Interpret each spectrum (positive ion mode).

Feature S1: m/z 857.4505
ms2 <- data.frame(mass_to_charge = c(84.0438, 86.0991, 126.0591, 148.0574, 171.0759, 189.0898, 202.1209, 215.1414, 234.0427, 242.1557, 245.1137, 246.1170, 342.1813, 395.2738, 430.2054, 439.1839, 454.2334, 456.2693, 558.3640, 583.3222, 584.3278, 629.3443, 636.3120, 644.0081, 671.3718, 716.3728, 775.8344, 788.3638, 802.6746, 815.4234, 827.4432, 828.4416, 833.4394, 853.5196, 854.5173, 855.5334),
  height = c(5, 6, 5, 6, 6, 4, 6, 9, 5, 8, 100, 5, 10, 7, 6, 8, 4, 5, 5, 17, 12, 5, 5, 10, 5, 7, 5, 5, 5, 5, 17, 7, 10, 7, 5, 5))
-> Precursor loses CH2O to 827.4432. Fragments with one fitting formula: 171.0759 C7H11N2O3+. Elutes at 3.2 min.

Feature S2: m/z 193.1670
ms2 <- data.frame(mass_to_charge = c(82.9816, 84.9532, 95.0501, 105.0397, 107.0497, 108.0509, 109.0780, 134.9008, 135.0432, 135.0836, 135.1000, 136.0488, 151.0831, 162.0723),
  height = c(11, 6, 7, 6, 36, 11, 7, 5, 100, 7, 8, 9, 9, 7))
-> Unassigned. Elutes at 4.6 min.

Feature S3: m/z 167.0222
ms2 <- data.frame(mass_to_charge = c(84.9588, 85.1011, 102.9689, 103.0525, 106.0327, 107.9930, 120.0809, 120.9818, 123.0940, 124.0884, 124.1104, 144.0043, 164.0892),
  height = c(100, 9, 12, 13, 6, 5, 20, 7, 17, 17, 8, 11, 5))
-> Unknown. Elutes at 4.8 min.

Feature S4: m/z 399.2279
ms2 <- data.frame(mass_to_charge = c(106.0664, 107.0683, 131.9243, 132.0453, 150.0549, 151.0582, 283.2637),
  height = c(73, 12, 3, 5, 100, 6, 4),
  label = c(NA, NA, NA, "C8H6NO+", "C8H8NO2+", NA, NA))
-> Best ion formula, uncertain: C23H31N2O4+. This ion alone may not settle the call. Elutes at 6.6 min.

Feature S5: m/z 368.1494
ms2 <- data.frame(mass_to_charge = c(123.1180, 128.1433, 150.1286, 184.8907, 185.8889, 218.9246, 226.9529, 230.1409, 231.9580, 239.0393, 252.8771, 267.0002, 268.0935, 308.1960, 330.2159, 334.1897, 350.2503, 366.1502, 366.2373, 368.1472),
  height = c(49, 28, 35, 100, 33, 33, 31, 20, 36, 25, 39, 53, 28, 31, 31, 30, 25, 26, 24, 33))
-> Fragments with one fitting formula: 150.1286 C10H16N+, 128.1433 C8H18N+. Elutes at 6.7 min.

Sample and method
Species: Cutibacterium acnes
Instrument: maXis
Material: bacterial culture
Method: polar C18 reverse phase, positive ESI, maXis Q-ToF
Extract: methanol
Strain: Propionibacterium acnes HL007PA1
Medium: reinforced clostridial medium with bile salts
Time: 72 h anaerobic incubation
Project: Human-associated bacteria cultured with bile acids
